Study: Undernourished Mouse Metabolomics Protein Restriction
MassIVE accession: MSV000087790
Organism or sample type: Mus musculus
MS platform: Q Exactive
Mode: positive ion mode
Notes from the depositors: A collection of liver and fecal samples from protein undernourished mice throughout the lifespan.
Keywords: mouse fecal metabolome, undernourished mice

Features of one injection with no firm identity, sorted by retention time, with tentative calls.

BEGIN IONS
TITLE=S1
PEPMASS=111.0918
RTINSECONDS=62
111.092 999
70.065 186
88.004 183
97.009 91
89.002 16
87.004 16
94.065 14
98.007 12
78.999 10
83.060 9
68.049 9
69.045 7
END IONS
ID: Ion formula C6H11N2+; adduct and structure open.

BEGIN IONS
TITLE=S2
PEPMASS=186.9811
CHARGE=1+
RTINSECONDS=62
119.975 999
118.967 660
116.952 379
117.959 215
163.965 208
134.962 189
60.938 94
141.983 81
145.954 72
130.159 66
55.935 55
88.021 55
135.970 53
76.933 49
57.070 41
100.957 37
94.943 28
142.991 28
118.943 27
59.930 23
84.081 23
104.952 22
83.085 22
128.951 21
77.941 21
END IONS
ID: Reads as inorganic or metal-containing ion.

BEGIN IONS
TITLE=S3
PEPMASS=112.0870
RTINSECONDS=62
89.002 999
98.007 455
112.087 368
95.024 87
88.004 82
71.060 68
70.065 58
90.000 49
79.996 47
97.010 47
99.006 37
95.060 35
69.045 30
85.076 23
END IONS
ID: Likely formula C5H9N3 ([M+H]+, ion C5H10N3+). Some main peaks are unassigned, so the spectrum may be mixed.

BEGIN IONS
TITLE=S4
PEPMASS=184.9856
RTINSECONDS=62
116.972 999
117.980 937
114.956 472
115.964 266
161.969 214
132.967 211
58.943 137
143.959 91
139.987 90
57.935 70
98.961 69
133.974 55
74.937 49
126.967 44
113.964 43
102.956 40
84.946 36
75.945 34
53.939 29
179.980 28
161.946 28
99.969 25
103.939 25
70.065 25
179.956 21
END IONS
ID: Reads as inorganic or metal-containing ion.

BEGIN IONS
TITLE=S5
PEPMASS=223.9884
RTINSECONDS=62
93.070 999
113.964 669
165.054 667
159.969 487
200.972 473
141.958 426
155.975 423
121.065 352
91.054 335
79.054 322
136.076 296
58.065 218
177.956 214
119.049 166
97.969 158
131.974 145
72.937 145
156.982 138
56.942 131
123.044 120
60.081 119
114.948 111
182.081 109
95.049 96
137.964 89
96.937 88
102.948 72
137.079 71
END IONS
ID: Reads as inorganic or metal-containing ion.

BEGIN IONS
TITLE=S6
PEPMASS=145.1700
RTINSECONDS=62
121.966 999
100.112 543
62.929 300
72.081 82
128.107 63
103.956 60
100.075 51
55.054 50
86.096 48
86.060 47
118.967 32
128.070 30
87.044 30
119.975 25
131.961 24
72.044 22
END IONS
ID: Ion formula probably C8H21N2+. Some main peaks are unassigned, so the spectrum may be mixed.

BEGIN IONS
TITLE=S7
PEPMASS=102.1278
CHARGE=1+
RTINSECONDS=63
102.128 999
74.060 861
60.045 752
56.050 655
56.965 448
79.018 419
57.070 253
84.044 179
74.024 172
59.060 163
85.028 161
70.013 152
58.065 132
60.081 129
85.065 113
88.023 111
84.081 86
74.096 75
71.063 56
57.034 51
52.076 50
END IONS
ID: Likely formula C6H15N ([M+H]+, ion C6H16N+).

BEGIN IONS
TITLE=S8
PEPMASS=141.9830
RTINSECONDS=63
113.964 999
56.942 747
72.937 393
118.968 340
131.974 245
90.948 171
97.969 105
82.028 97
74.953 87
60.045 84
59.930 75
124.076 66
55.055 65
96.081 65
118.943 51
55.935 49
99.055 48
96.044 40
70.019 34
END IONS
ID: Reads as inorganic or metal-containing ion.
